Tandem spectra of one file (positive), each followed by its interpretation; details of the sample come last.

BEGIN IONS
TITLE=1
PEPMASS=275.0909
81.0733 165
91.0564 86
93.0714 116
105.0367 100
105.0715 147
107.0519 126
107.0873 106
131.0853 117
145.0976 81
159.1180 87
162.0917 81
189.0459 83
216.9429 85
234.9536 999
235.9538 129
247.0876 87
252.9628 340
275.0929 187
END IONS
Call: Low-mass fragments fit 107.0873 C8H11+, 93.0714 C7H9+. No formula scored well. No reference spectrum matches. Retention time: 4.7 min.

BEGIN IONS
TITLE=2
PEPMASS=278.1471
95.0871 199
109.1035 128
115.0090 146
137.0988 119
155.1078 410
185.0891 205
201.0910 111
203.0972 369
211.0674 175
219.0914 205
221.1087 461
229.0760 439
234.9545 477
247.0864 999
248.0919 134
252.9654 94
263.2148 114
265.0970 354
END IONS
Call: Low-mass fragments fit 95.0871 C7H11+. No formula scored well. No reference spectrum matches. Retention time: 4.2 min.

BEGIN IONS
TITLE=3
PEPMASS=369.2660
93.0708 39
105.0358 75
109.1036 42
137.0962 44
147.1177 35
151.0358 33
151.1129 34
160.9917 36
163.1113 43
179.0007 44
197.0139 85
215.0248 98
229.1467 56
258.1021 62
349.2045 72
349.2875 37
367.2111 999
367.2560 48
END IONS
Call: Tentative composition C21H37O5+. This scan alone may not settle the call. Much of the strong signal is not assigned to this ion. Retention time: 4.5 min.

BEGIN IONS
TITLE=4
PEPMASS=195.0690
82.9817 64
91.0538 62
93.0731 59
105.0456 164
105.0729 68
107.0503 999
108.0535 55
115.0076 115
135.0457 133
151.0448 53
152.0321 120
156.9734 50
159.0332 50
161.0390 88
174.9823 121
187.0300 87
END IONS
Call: Formula candidates: C7H15O4S+ 0.08. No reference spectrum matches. Retention time: 4.1 min.

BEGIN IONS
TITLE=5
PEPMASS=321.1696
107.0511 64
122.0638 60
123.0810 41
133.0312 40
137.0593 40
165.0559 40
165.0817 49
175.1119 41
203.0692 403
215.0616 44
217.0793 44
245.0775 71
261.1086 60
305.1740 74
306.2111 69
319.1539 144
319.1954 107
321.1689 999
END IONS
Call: Neutral losses: C6H10O4 to 175.1119. No formula scored well. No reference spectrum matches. Retention time: 4.3 min.

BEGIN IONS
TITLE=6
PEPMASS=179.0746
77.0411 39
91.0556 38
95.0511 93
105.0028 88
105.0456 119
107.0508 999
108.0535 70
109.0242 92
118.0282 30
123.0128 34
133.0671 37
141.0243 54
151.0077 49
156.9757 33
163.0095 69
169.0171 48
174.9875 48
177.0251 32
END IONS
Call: Formula candidates: C7H15O3S+ 0.10. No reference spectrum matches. Retention time: 4.8 min.

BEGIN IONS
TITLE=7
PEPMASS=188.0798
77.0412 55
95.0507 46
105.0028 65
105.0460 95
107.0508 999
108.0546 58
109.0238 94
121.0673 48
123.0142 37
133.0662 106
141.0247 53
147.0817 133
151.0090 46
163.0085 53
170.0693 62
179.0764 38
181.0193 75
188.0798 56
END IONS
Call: Formula candidates: C10H10N3O+ 0.19. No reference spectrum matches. Retention time: 4.8 min.

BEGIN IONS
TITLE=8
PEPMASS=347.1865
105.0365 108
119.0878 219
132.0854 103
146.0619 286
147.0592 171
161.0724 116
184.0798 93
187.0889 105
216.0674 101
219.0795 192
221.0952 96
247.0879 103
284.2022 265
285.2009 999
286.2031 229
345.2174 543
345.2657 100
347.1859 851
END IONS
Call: Tentative composition C20H27O5+. This scan alone may not settle the call. Much of the strong signal is not assigned to this ion. Retention time: 5.3 min.

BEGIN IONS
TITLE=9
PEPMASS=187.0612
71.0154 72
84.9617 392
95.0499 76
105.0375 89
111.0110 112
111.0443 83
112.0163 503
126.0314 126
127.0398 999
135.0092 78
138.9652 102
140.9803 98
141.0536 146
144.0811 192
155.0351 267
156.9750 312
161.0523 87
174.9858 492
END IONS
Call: Tentative composition C8H11O5+. This scan alone may not settle the call. (p = 0.75). Retention time: 1.6 min.
Annotated peaks: 155.0351: C7H7O4+ loss of CH4O; 141.0536: C7H9O3+ loss of CH2O2; 127.0398: C6H7O3+ loss of C2H4O2; 111.0443: C6H7O2+ loss of C2H4O3; 95.0499: C6H7O+ loss of C2H4O4

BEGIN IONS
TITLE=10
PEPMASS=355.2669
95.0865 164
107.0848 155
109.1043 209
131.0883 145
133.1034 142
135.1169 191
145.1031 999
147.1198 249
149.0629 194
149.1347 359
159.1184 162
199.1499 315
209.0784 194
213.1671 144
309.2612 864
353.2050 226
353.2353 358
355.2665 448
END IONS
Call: Tentative composition C24H35O2+. Likely class: Steroids and steroid derivatives. (p = 0.84). Retention time: 5.7 min.
Annotated peaks: 355.2665: C24H35O2+ precursor; 309.2612: C23H33+ loss of CH2O2; 199.1499: C15H19+ loss of C9H16O2; 159.1184: C12H15+ loss of C12H20O2; 145.1031: C11H13+; 135.1169: C10H15+; 107.0848: C8H11+; 95.0865: C7H11+

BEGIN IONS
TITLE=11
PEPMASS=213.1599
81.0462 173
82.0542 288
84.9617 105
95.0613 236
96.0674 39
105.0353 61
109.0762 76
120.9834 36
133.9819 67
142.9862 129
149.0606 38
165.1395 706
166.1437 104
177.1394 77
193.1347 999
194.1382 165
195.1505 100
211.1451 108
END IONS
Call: Likely formula C11H20N2O2 ([M+H]+, ion C11H21N2O2+). Retention time: 2.3 min.

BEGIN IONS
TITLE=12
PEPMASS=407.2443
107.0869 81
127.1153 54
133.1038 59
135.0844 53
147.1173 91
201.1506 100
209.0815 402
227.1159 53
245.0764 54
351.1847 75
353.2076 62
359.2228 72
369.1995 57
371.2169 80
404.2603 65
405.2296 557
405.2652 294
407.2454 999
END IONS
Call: Tentative composition C23H35O6+. This scan alone may not settle the call. Retention time: 5.9 min.

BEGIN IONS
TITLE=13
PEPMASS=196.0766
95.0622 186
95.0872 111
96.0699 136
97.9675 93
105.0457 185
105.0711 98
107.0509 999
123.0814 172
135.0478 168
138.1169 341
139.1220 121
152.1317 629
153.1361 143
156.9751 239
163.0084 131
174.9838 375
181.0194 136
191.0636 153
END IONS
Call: No formula scored well. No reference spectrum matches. Retention time: 3.9 min.

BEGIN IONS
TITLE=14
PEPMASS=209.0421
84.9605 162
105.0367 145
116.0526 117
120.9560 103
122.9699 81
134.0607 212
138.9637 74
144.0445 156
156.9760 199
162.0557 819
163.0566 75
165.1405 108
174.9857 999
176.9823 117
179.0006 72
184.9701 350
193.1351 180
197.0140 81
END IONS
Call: Tentative composition C8H10NaO5+. This ion alone may not settle the call. Much of the strong signal is not assigned to this ion. Retention time: 1.7 min.

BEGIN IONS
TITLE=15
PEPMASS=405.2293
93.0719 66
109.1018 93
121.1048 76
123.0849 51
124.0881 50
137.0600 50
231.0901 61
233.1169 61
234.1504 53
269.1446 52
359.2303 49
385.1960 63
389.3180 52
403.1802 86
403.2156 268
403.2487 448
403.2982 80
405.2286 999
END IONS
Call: Low-mass fragments fit 109.1018 C8H13+, 93.0719 C7H9+. No formula scored well. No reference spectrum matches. Retention time: 5.6 min.

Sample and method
Sample origin: Homo sapiens
MS platform: impact
Method: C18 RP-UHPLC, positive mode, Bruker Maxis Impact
Material: Urine
Study: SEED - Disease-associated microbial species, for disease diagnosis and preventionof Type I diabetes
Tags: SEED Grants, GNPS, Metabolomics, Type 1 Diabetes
